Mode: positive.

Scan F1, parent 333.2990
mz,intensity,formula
57.0706,13,C4H9+
71.0861,11,C5H11+
85.1016,5,C6H13+
89.0601,100,
107.0704,6,C4H11O3+
130.0865,5,
133.0857,15,
151.0963,80,C6H15O4+
Tentatively 2-[2-(2-tridecoxyethoxy)ethoxy]ethanol, CCCCCCCCCCCCCOCCOCCOCCO or a related isomer (C19H40O4, [M+H]+). Class: Organooxygen compounds. Confidence 0.63. Retention time: 3.1 min.
Structure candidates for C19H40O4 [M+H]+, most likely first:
2-[2-(2-tridecoxyethoxy)ethoxy]ethanol, CCCCCCCCCCCCCOCCOCCOCCO: 0.63
2-[2-[2-(11-methyldodecoxy)ethoxy]ethoxy]ethanol, CC(C)CCCCCCCCCCOCCOCCOCCO: 0.04
not listed: 0.33

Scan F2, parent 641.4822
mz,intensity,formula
87.0444,8,C4H7O2+
89.0601,100,C4H9O2+
130.0863,3,
131.0703,3,
133.0859,60,
177.1119,19,
221.1380,3,
459.2790,4,C20H43O11+
Likely formula C33H68O11 ([M+H]+, ion C33H69O11+). Confidence 0.78. Retention time: 3.4 min.
Structure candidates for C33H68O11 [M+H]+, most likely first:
C13-Alcohol-10-ethoxylate, CCCCCCCCCCCCCOCCOCCOCCOCCOCCOCCOCCOCCOCCOCCO: 0.16
not listed: 0.84

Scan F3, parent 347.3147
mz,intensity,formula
57.0706,11,C4H9+
71.0860,8,C5H11+
85.1016,4,C6H13+
89.0601,100,
107.0705,6,C4H11O3+
130.0860,3,
133.0859,14,
151.0964,85,C6H15O4+
Tentatively 2-[2-(2-tetradecoxyethoxy)ethoxy]ethanol, CCCCCCCCCCCCCCOCCOCCOCCO or a related isomer (C20H42O4, [M+H]+). Class: Organooxygen compounds. Confidence 0.53. Retention time: 3.1 min.
Structure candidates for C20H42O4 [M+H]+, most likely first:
2-[2-(2-tetradecoxyethoxy)ethoxy]ethanol, CCCCCCCCCCCCCCOCCOCCOCCO: 0.43
not listed: 0.57

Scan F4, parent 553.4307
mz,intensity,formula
57.0705,2,
87.0444,5,C4H7O2+
89.0601,100,C4H9O2+
130.0863,2,
133.0859,57,
177.1119,16,
221.1378,2,
283.1749,2,
327.2002,2,
371.2268,10,C16H35O9+
Likely formula C29H60O9 ([M+H]+, ion C29H61O9+). Confidence 0.82. Retention time: 3.4 min.
Structure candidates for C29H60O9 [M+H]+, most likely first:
CCCCCCCCCCCC(C)OCCOCCOCCOCCOCCOCCOCCOCCO: 0.14
CCCCCCCCCCCCCOCCOCCOCCOCCOCCOCCOCCOCCO: 0.11
not listed: 0.75

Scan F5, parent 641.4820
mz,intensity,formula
87.0444,8,C4H7O2+
89.0600,100,C4H9O2+
131.0702,3,
133.0858,66,
177.1118,20,
221.1378,3,
459.2791,4,
Likely formula C33H68O11 ([M+H]+, ion C33H69O11+). Confidence 0.78. Retention time: 3.0 min.
Structure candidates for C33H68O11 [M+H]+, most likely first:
C13-Alcohol-10-ethoxylate, CCCCCCCCCCCCCOCCOCCOCCOCCOCCOCCOCCOCCOCCOCCO: 0.16
not listed: 0.84

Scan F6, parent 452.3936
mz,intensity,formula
57.0706,4,
71.0861,2,
89.0601,100,
90.0635,2,
133.0859,53,
134.0895,2,
151.0963,4,C6H15O4+
177.1119,10,
195.1223,4,
239.1484,93,C10H23O6+
283.1748,2,
284.1783,2,
Tentatively CCCCCCCCCCCCCCOCCOCCOCCOCCOCCO or a related isomer (C24H50O6, [M+NH4]+). Class: Organooxygen compounds. Confidence 0.63. Retention time: 3.1 min.
Structure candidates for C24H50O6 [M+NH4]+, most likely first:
CCCCCCCCCCCCCCOCCOCCOCCOCCOCCO: 0.63
not listed: 0.37

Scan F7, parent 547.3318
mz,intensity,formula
73.0653,2,
87.0444,12,C4H7O2+
89.0600,100,C4H9O2+
131.0701,3,
133.0858,58,
175.0960,2,
177.1118,15,
221.1377,2,
Tentatively dodecaethylene glycol, OCCOCCOCCOCCOCCOCCOCCOCCOCCOCCOCCOCCO (C24H50O13, [M+H]+). Class: Organooxygen compounds. Confidence 0.63. Retention time: 3.0 min.
Structure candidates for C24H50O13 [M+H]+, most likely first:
dodecaethylene glycol, OCCOCCOCCOCCOCCOCCOCCOCCOCCOCCOCCOCCO: 0.63
not listed: 0.37

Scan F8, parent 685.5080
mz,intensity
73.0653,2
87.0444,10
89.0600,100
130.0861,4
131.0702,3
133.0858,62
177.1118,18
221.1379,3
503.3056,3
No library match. Formula candidates: C36H69N4O8+, score 0.10. Small ions: 89.0600 C4H9O2+, 87.0444 C4H7O2+. Often a marker: 89.0600 (polyethylene glycol unit); isomers are possible. Retention time: 3.4 min.

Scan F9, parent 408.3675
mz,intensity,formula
57.0706,5,C4H9+
71.0861,3,
89.0601,88,
90.0634,5,
107.0705,4,C4H11O3+
133.0859,35,
134.0892,5,
151.0965,7,C6H15O4+
177.1118,6,
195.1225,100,C8H19O5+
239.1483,6,
240.1519,6,
Tentatively 2-[2-[2-(2-tetradecoxyethoxy)ethoxy]ethoxy]ethanol, CCCCCCCCCCCCCCOCCOCCOCCOCCO or a related isomer (C22H46O5, [M+NH4]+). Class: Organooxygen compounds. Confidence 0.51. Retention time: 3.1 min.
Structure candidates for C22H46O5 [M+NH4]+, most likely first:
2-[2-[2-(2-tetradecoxyethoxy)ethoxy]ethoxy]ethanol, CCCCCCCCCCCCCCOCCOCCOCCOCCO: 0.38
not listed: 0.62

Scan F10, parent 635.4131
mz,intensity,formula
73.0654,2,
86.0968,1,
87.0444,10,C4H7O2+
89.0601,62,C4H9O2+
107.0704,1,
130.0863,2,
131.0704,3,C6H11O3+
133.0858,33,
175.0963,1,
177.1119,8,
184.0730,3,
200.2366,1,
221.1382,1,
635.4167,100,C31H64KO10+ precursor
Likely formula C31H64O10 ([M+K]+, ion C31H64KO10+). This ion alone may not settle the call. Confidence 0.70. Retention time: 3.2 min.

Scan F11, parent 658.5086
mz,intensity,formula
87.0444,8,C4H7O2+
89.0600,100,C4H9O2+
131.0702,3,
133.0858,65,
175.0962,2,
177.1119,26,
221.1378,6,C10H21O5+
283.1744,3,
371.2266,3,
415.2531,3,
459.2790,28,C20H43O11+
658.5084,2,C33H72NO11+ precursor
Likely formula C33H68O11 ([M+NH4]+, ion C33H72NO11+). Class: Organooxygen compounds. Confidence 0.78. Retention time: 3.0 min.
Structure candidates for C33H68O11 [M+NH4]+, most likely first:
C13-Alcohol-10-ethoxylate, CCCCCCCCCCCCCOCCOCCOCCOCCOCCOCCOCCOCCOCCOCCO: 0.23
CCCCCCCCCCCC(C)OCCOCCOCCOCCOCCOCCOCCOCCOCCOCCO: 0.20
CC(C)CCCCCCCCCCOCCOCCOCCOCCOCCOCCOCCOCCOCCOCCO: 0.05
not listed: 0.52

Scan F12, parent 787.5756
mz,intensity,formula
73.0653,3,
87.0445,15,C4H7O2+
89.0601,100,C4H9O2+
130.0862,2,
131.0703,4,C6H11O3+
133.0858,60,
175.0963,3,
177.1119,19,
184.0732,4,
221.1380,3,
Tentatively CCCCCCCCCCCCCCOCCOCCOCCOCCOCCOCCOCCOCCOCCOCCOCCOCCOCCO or a related isomer (C40H82O14, [M+H]+). Class: Organooxygen compounds. Confidence 0.64. Retention time: 3.0 min.
Structure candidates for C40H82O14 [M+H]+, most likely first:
CCCCCCCCCCCCCCOCCOCCOCCOCCOCCOCCOCCOCCOCCOCCOCCOCCOCCO: 0.64
not listed: 0.36

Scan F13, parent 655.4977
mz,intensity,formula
73.0653,2,
87.0444,9,C4H7O2+
89.0600,100,C4H9O2+
131.0702,3,
133.0858,61,
177.1118,18,
221.1378,3,
459.2787,4,C20H43O11+
Tentatively CCCCCCCCCCCCCCOCCOCCOCCOCCOCCOCCOCCOCCOCCOCCO or a related isomer (C34H70O11, [M+H]+). Class: Organooxygen compounds. Confidence 0.55. Retention time: 3.1 min.
Structure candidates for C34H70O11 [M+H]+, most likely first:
CCCCCCCCCCCCCCOCCOCCOCCOCCOCCOCCOCCOCCOCCOCCO: 0.55
not listed: 0.45

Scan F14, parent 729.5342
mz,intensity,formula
73.0653,2,
87.0444,13,C4H7O2+
89.0600,100,C4H9O2+
130.0862,3,
131.0702,3,
133.0858,63,
175.0963,2,
177.1118,20,
184.0730,4,
221.1377,3,
Best ion formula, uncertain: C37H77O13+. Class: Organooxygen compounds. Confidence 0.82. Retention time: 3.2 min.

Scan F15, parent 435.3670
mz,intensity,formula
57.0706,3,
89.0600,100,
133.0858,56,
151.0963,5,C6H15O4+
177.1118,9,
195.1225,4,C8H19O5+
239.1483,51,C10H23O6+
Tentatively CCCCCCCCCCCCCCOCCOCCOCCOCCOCCO or a related isomer (C24H50O6, [M+H]+). Confidence 0.52. Retention time: 3.1 min.
Structure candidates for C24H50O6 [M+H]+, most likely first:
CCCCCCCCCCCCCCOCCOCCOCCOCCOCCO: 0.41
CCCCCCCCCCCCC(C)OCCOCCOCCOCCOCCO (in silico): 0.03
not listed: 0.56

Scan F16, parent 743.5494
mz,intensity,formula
73.0653,2,
87.0444,13,C4H7O2+
89.0600,100,C4H9O2+
130.0863,3,
131.0701,4,
133.0858,64,
175.0963,3,
177.1118,19,
184.0731,3,
221.1379,3,
Tentatively CCCCCCCCCCCCCCOCCOCCOCCOCCOCCOCCOCCOCCOCCOCCOCCOCCO or a related isomer (C38H78O13, [M+H]+). Class: Organooxygen compounds. Confidence 0.54. Retention time: 3.2 min.
Structure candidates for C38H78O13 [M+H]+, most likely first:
CCCCCCCCCCCCCCOCCOCCOCCOCCOCCOCCOCCOCCOCCOCCOCCOCCO: 0.54
not listed: 0.46

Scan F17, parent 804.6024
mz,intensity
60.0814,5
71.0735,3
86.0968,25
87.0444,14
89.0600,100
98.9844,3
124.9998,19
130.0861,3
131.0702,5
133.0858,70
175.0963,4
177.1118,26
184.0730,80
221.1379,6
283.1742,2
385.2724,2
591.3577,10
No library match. No confident formula. Small ions: 89.0600 C4H9O2+, 87.0444 C4H7O2+, 86.0968 C5H12N+. Often a marker: 89.0600 (polyethylene glycol unit); isomers are possible. Retention time: 3.3 min.

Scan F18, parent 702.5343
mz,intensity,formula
87.0444,11,C4H7O2+
89.0600,100,C4H9O2+
130.0862,2,
131.0702,3,
133.0858,66,
175.0962,3,
177.1118,26,
184.0731,6,
221.1378,6,C10H21O5+
283.1746,3,
415.2527,2,
459.2797,2,
503.3054,21,C22H47O12+
Likely formula C35H72O12 ([M+NH4]+, ion C35H76NO12+). Class: Organooxygen compounds. Confidence 0.85. Retention time: 3.4 min.
Structure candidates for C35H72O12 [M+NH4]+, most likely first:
CCCCCCCCCCCCCOCCOCCOCCOCCOCCOCCOCCOCCOCCOCCOCCO: 0.46
CC(C)CCCCCCCCCCOCCOCCOCCOCCOCCOCCOCCOCCOCCOCCOCCO: 0.04
not listed: 0.50

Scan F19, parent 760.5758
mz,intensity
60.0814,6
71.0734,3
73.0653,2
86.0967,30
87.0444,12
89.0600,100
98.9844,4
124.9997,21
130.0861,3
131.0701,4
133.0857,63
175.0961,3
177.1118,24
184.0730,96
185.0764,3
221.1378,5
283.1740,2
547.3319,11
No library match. No confident formula. Small ions: 89.0600 C4H9O2+, 87.0444 C4H7O2+, 86.0967 C5H12N+, 60.0814 C3H10N+. Often a marker: 89.0600 (polyethylene glycol unit); isomers are possible. Retention time: 3.2 min.

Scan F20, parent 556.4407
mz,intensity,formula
57.0705,2,
87.0444,4,C4H7O2+
89.0601,100,C4H9O2+
130.0862,2,
133.0858,59,
177.1119,24,
221.1381,5,C10H21O5+
239.1488,2,
283.1749,5,C12H27O7+
327.2010,5,C14H31O8+
371.2266,49,C16H35O9+
556.4409,2,C28H62NO9+ precursor
Likely Octaethylene glycol monododecyl ether, CCCCCCCCCCCCOCCOCCOCCOCCOCCOCCOCCOCCO or a close isomer (C28H58O9, [M+NH4]+). Class: Organooxygen compounds. Confidence 0.74. Retention time: 3.4 min.
Structure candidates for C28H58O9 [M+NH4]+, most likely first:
Octaethylene glycol monododecyl ether, CCCCCCCCCCCCOCCOCCOCCOCCOCCOCCOCCOCCO: 0.74
not listed: 0.26

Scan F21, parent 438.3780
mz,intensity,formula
57.0706,4,C4H9+
71.0860,2,
89.0601,89,
130.0863,2,
133.0859,51,
151.0963,5,C6H15O4+
177.1120,8,
195.1225,4,
239.1484,100,C10H23O6+
Likely formula C23H48O6 ([M+NH4]+, ion C23H52NO6+). Class: Organooxygen compounds. Confidence 0.89. Retention time: 3.1 min.
Structure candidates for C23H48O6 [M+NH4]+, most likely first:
2-[2-[2-[2-(2-tridecoxyethoxy)ethoxy]ethoxy]ethoxy]ethanol, CCCCCCCCCCCCCOCCOCCOCCOCCOCCO: 0.20
CCCCCCCCCCCC(C)OCCOCCOCCOCCOCCO (in silico): 0.11
not listed: 0.69

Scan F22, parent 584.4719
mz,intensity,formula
57.0706,2,
87.0444,4,C4H7O2+
89.0601,100,C4H9O2+
133.0858,61,
177.1118,23,
221.1380,4,C10H21O5+
283.1743,5,C12H27O7+
327.2006,4,
371.2266,44,C16H35O9+
Tentatively CCCCCCCCCCCCCCOCCOCCOCCOCCOCCOCCOCCOCCO or a related isomer (C30H62O9, [M+NH4]+). Confidence 0.60. Retention time: 3.1 min.
Structure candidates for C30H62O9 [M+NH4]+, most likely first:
CCCCCCCCCCCCCCOCCOCCOCCOCCOCCOCCOCCOCCO: 0.60
not listed: 0.40

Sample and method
Mass spectrometer: q-exactive plus
Run type: pooled QC
Data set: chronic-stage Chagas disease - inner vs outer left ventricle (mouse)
